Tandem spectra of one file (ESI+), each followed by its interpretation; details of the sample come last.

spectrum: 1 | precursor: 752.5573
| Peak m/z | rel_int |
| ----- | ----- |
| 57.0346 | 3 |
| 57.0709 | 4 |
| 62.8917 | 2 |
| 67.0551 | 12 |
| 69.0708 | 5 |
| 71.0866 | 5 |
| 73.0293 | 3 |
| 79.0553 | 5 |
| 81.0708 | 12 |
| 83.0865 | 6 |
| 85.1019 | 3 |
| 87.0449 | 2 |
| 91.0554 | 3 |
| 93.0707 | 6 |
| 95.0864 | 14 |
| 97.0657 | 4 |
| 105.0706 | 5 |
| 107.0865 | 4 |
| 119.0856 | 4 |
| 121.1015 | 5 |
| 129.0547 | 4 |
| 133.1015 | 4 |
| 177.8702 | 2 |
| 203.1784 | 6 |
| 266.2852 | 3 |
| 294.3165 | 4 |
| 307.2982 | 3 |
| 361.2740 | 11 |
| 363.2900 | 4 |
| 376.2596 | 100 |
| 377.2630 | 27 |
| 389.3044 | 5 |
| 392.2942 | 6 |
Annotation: Tentative composition C43H79NO7P+. tR 10.7 min.

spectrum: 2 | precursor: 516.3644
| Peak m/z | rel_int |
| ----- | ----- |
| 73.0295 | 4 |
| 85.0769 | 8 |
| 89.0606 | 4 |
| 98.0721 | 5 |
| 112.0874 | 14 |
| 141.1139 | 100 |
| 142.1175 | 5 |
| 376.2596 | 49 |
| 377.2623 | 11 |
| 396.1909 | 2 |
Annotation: Fragments with one fitting formula: 141.1139 C6H13N4+, 112.0874 C5H10N3+, 85.0769 C4H9N2+. tR 10.7 min.

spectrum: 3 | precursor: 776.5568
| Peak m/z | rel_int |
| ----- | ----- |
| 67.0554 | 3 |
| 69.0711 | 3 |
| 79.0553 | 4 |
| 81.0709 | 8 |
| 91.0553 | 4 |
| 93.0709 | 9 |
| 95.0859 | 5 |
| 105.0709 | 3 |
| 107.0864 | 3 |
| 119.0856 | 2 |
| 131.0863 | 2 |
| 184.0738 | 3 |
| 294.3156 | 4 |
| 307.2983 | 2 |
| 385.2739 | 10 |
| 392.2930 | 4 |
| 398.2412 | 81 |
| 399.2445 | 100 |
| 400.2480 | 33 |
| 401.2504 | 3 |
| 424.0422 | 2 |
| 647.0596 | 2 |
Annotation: Tentative composition C45H79NO7P+. tR 10.7 min.

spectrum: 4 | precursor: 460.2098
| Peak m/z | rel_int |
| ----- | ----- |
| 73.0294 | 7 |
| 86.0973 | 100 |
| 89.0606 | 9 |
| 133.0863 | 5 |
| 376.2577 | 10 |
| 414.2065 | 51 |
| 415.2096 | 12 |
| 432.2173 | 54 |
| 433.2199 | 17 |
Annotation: Neutral losses: CO to 432.2173, CH2O2 to 414.2065. Fragments with one fitting formula: 89.0606 C4H9O2+, 86.0973 C5H12N+, 73.0294 C3H5O2+. Often a marker: 86.0973 (leucine or isoleucine immonium); isomers are possible. tR 10.8 min.

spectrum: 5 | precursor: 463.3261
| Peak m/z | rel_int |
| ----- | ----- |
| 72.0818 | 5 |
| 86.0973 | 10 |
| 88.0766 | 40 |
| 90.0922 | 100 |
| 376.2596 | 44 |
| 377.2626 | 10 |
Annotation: Fragments with one fitting formula: 90.0922 C4H12NO+, 88.0766 C4H10NO+, 86.0973 C5H12N+, 72.0818 C4H10N+. tR 10.8 min.

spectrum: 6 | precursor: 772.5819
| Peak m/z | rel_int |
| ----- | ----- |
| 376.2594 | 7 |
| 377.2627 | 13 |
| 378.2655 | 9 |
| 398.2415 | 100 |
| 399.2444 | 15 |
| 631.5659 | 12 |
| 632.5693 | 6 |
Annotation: Tentative composition C43H83NO8P+. A better scan would help confirm this. tR 10.8 min.

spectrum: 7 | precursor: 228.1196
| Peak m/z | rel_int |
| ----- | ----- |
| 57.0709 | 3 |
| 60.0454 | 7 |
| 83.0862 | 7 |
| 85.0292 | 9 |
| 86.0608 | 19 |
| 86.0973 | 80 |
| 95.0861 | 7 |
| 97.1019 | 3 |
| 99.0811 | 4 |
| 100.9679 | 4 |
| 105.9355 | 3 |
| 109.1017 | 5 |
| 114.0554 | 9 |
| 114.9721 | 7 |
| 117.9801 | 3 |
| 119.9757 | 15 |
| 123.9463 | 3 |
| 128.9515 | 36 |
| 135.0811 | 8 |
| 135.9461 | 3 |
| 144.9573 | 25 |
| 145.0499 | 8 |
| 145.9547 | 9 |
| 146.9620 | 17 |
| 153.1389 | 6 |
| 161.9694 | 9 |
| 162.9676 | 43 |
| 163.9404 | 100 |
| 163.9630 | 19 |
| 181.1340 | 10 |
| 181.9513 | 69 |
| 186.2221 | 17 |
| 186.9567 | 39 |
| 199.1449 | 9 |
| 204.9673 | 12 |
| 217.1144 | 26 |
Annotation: Fragments with one fitting formula: 86.0973 C5H12N+, 86.0608 C4H8NO+, 83.0862 C6H11+, 60.0454 C2H6NO+. Often a marker: 86.0973 (leucine or isoleucine immonium); isomers are possible. tR 10.8 min.

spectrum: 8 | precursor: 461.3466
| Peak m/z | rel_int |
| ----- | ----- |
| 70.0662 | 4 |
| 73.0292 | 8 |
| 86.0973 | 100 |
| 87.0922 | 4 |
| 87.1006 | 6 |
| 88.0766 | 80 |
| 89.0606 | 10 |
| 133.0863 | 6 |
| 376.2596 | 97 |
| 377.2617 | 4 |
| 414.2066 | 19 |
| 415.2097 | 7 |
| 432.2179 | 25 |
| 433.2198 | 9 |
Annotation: Fragments with one fitting formula: 89.0606 C4H9O2+, 88.0766 C4H10NO+, 86.0973 C5H12N+, 73.0292 C3H5O2+. Often a marker: 86.0973 (leucine or isoleucine immonium); isomers are possible. tR 10.8 min.

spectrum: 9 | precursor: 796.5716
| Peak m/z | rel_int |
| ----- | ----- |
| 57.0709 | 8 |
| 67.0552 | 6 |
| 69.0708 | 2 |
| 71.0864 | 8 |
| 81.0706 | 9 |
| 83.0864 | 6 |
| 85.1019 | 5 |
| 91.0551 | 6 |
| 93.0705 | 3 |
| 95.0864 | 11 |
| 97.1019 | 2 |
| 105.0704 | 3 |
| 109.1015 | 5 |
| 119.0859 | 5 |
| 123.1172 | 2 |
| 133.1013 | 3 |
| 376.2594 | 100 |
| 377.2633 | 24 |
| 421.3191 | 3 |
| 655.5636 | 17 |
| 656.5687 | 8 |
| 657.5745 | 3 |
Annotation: Fragments with one fitting formula: 109.1015 C8H13+, 95.0864 C7H11+, 91.0551 C7H7+, 85.1019 C6H13+, 83.0864 C6H11+, 81.0706 C6H9+, 71.0864 C5H11+, 67.0552 C5H7+, 57.0709 C4H9+. tR 10.8 min.

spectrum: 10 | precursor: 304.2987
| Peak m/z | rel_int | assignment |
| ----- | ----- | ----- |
| 57.0708 | 1 | C4H9+ |
| 58.0662 | 4 | C3H8N+ |
| 64.0407 | 1 |  |
| 69.0709 | 1 | C5H9+ |
| 73.0655 | 1 |  |
| 91.0551 | 22 | C7H7+ |
| 92.0588 | 1 |  |
| 95.0862 | 1 | C7H11+ |
| 101.0602 | 2 |  |
| 105.0702 | 8 | C8H9+ |
| 111.0447 | 1 |  |
| 111.1170 | 1 | C8H15+ |
| 113.0599 | 4 |  |
| 115.0756 | 1 |  |
| 117.0548 | 1 |  |
| 120.0811 | 2 | C8H10N+ |
| 123.1176 | 1 | C9H15+ |
| 129.0557 | 3 |  |
| 143.0709 | 1 |  |
| 147.9635 | 1 |  |
| 208.8832 | 1 |  |
| 212.2376 | 19 | C14H30N+ (C7H8 lost) |
| 213.2414 | 1 |  |
| 226.8937 | 7 |  |
| 253.8804 | 4 |  |
| 262.1256 | 1 |  |
| 289.2532 | 1 |  |
| 304.3002 | 100 | precursor |
Annotation: Tentative composition C21H38N+. tR 10.8 min.

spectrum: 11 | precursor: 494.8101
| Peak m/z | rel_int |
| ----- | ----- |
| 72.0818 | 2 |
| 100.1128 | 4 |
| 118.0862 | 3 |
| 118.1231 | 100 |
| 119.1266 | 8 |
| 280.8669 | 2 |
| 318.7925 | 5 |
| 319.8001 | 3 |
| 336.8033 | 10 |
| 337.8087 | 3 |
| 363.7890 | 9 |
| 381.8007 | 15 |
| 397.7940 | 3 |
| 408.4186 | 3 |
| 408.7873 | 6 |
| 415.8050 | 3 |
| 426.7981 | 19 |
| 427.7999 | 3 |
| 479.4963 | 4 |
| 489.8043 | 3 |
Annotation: Reads as inorganic or metal-containing ion. tR 10.8 min.

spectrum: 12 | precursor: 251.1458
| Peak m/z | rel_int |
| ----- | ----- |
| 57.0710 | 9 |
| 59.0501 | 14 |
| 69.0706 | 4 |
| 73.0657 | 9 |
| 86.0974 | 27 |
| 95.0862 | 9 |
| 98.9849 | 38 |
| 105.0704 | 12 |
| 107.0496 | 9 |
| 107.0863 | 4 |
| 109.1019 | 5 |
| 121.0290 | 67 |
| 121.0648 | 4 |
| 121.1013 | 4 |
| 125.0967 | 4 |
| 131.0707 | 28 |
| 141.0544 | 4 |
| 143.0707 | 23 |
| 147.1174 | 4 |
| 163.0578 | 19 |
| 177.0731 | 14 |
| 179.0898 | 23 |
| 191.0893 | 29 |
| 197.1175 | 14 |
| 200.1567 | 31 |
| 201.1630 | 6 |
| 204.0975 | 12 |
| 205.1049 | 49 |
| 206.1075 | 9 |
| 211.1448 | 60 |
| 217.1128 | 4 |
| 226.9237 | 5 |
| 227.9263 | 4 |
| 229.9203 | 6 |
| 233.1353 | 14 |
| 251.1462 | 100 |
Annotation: Neutral losses: H2O to 233.1353, C2H6O to 205.1049. Fragments with one fitting formula: 147.1174 C11H15+, 125.0967 C8H13O+, 121.1013 C9H13+, 109.1019 C8H13+, 107.0863 C8H11+, 107.0496 C7H7O+, 105.0704 C8H9+, 95.0862 C7H11+, 73.0657 C4H9O+, 69.0706 C5H9+, 59.0501 C3H7O+. tR 10.9 min.

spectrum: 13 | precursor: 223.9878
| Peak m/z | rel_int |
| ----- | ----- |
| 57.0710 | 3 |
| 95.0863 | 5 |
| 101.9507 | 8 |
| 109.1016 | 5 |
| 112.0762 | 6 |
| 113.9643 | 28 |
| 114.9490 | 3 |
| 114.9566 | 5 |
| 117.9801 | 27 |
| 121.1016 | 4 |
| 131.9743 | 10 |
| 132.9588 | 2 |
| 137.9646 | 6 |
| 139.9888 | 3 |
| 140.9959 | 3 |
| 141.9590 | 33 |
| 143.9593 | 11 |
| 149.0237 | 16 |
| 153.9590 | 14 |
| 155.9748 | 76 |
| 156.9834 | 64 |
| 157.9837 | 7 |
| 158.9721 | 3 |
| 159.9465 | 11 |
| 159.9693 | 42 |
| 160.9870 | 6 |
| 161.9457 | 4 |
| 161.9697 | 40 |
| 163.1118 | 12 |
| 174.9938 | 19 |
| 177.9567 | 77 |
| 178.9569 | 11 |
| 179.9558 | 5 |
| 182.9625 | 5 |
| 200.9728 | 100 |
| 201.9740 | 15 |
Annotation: Reads as inorganic or metal-containing ion. tR 10.9 min.

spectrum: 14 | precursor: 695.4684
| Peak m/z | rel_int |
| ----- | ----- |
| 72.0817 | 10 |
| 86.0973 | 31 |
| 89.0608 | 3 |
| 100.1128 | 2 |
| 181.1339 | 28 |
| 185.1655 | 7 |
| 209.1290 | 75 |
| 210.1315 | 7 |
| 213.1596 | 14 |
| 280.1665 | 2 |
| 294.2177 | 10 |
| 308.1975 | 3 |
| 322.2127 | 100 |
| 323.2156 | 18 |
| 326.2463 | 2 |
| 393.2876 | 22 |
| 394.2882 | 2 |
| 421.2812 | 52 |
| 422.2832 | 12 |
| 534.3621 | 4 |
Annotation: Fragments with one fitting formula: 86.0973 C5H12N+, 72.0817 C4H10N+. Often a marker: 86.0973 (leucine or isoleucine immonium); isomers are possible. tR 10.9 min.

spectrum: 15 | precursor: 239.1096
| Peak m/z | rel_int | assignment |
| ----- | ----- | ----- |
| 57.0345 | 10 | C3H5O+ |
| 57.0709 | 16 | C4H9+ |
| 73.0656 | 10 | C4H9O+ |
| 83.0865 | 12 | C6H11+ |
| 89.0605 | 39 |  |
| 95.0863 | 8 | C7H11+ |
| 109.1017 | 8 | C8H13+ |
| 121.1017 | 7 | C9H13+ |
| 123.0807 | 11 | C8H11O+ |
| 125.0603 | 6 | C7H9O2+ |
| 133.0864 | 11 |  |
| 139.0579 | 38 | C8H11S+ |
| 139.0756 | 8 | C8H11O2+ |
| 151.0578 | 7 | C9H11S+ (C4H8O2 lost) |
| 156.9809 | 6 |  |
| 162.0498 | 7 |  |
| 163.0568 | 8 |  |
| 165.0372 | 15 | C9H9OS+ (C4H10O lost) |
| 165.0731 | 7 | C10H13S+ (C3H6O2 lost) |
| 167.0527 | 19 | C9H11OS+ (C4H8O lost) |
| 172.1249 | 100 | C13H16+• |
| 173.1284 | 16 |  |
| 174.9916 | 40 |  |
| 177.0737 | 63 | C11H13S+ (C2H6O2 lost) |
| 179.0891 | 22 | C11H15S+ (C2H4O2 lost) |
| 181.1227 | 22 | C11H17O2+ (C2H2S lost) |
| 183.1019 | 11 |  |
| 188.1202 | 15 | C13H16O+• |
| 193.0027 | 46 |  |
| 193.0686 | 13 | C11H13OS+ (C2H6O lost) |
| 195.1385 | 9 | C12H19O2+ (CS lost) |
| 203.0900 | 20 | C13H15S+ (2 H2O lost) |
| 221.0997 | 58 | C13H17OS+ (H2O lost) |
| 221.1897 | 8 |  |
| 222.1029 | 8 |  |
| 239.1099 | 36 | precursor |
Annotation: Ion C13H19O2S+, likely [M+H]+ of C13H18O2S; structure open. tR 11.1 min.
Candidates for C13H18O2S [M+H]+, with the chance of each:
- CC(C)(C)C1CCc2sc(C(=O)O)cc2C1 (0.07)
- 4,6,7-trimethyl-2-propyl-1,3-benzoxathiol-5-ol, CCCC1Oc2c(C)c(C)c(O)c(C)c2S1 (0.04)
- other (0.89)

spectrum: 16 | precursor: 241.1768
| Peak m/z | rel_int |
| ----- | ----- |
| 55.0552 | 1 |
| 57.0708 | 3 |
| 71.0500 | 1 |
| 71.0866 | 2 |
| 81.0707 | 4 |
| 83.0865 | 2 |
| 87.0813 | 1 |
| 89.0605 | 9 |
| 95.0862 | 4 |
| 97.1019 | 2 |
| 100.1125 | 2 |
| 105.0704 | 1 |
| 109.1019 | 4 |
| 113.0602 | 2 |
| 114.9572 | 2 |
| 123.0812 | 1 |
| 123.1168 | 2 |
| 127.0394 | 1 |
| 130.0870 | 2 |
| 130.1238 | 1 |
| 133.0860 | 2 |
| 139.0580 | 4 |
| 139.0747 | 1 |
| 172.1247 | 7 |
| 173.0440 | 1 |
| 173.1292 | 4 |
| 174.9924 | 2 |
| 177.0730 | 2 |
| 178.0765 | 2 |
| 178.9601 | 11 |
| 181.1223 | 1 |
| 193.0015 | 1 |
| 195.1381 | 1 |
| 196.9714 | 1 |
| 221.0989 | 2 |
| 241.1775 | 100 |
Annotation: Tentative composition C12H26NaO3+. tR 11.1 min.

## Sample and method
MS platform: Q Exactive
Run type: blank
Title: Fusarium
